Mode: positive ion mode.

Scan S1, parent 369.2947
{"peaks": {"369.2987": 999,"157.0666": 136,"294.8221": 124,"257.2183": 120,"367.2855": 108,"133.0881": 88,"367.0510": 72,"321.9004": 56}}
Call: Best ion formula, uncertain: C20H42NaO4+. This ion alone may not settle the call. tR 442 s.

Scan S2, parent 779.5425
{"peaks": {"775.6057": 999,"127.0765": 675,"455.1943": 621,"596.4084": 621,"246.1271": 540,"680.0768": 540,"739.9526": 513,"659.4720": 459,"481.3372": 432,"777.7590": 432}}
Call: Best ion formula, uncertain: C39H80NaO13+. This ion alone may not settle the call. tR 452 s.

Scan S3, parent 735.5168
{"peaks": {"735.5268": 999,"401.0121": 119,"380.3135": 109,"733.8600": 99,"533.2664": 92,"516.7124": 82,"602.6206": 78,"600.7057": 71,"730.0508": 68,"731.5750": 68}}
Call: Best ion formula, uncertain: C37H76NaO12+. This ion alone may not settle the call. tR 452 s.

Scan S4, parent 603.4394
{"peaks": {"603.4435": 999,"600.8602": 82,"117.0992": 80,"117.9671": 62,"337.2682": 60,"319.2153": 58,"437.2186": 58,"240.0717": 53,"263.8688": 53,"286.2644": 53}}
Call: Best ion formula, uncertain: C31H64NaO9+. This ion alone may not settle the call. tR 457 s.

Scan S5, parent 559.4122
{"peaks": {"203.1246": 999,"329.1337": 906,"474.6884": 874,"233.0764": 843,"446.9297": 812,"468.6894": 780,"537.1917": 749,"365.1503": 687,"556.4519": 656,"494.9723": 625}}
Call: Best ion formula, uncertain: C29H60NaO8+. This ion alone may not settle the call. tR 459 s.

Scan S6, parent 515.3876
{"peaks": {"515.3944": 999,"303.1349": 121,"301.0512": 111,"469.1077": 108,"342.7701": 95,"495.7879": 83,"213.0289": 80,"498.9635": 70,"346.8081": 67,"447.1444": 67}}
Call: Composition C27H56NaO7+; not identified further. This ion alone may not settle the call. tR 459 s.

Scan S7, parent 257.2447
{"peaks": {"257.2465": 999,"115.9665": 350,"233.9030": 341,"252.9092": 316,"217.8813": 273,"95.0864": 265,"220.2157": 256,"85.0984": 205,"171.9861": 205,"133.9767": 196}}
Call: Best ion formula, uncertain: C16H33O2+. A better scan would help confirm this. Some main peaks are unassigned, so the spectrum may be mixed. tR 459 s.

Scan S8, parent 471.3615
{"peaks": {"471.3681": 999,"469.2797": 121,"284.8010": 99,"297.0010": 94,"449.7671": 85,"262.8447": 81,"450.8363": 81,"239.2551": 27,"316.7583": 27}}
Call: Composition C25H52NaO6+; not identified further. This ion alone may not settle the call. tR 462 s.

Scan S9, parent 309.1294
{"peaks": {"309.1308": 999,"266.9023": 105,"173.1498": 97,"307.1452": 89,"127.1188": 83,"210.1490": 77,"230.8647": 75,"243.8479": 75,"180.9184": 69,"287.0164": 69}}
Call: Composition C14H22NaO6+; not identified further. This ion alone may not settle the call. tR 467 s.

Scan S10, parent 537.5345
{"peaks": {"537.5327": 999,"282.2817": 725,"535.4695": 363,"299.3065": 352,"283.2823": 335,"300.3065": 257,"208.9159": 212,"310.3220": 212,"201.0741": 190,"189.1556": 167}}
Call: Best ion formula, uncertain: C34H69N2O2+. A better scan would help confirm this. Some main peaks are unassigned, so the spectrum may be mixed. tR 530 s.

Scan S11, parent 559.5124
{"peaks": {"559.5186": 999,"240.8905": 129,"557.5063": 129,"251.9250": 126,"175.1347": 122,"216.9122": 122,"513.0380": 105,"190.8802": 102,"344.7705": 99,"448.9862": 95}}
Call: Best ion formula, uncertain: C34H68N2NaO2+. This ion alone may not settle the call. tR 532 s.

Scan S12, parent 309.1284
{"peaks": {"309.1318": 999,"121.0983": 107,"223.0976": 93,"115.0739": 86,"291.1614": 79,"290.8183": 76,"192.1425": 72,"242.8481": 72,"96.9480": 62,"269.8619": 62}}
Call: Best ion formula, uncertain: C14H22NaO6+. This ion alone may not settle the call. tR 534 s.

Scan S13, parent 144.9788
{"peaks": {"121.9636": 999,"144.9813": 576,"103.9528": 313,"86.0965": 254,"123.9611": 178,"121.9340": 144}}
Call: Likely inorganic or metal-containing ion. A better scan would help confirm this. tR 552 s.

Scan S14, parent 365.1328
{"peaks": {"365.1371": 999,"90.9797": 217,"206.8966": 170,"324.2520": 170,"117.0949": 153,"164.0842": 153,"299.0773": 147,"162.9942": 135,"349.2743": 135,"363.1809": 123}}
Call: Best ion formula, uncertain: C20H22NaO5+. This ion alone may not settle the call. tR 571 s.

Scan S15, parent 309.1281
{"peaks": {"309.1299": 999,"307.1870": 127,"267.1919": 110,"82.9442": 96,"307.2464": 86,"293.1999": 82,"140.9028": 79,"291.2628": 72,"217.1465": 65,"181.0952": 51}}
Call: Best ion formula, uncertain: C14H22NaO6+. This ion alone may not settle the call. tR 573 s.

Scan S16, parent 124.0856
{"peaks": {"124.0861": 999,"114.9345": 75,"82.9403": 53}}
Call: Best ion formula, uncertain: C6H10N3+. A better scan would help confirm this. tR 591 s.

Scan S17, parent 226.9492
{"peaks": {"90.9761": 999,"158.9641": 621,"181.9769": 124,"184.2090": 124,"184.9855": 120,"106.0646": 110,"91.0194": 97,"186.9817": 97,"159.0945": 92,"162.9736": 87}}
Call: Reads as salt cluster ion (C3H3O6Na4+). tR 598 s.

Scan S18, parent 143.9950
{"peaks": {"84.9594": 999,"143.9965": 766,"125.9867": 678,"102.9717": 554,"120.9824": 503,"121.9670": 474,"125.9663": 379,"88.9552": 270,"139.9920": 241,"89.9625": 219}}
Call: Likely inorganic or metal-containing ion. tR 600 s.

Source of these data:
Organism: Homo sapiens
Instrument: maXis
Run details: material: skin swab, chest; method: reverse phase C18, positive ESI, Maxis Impact II; time: Week 5; clinical group: healthy
Dataset: Lululemon clothes study
Repository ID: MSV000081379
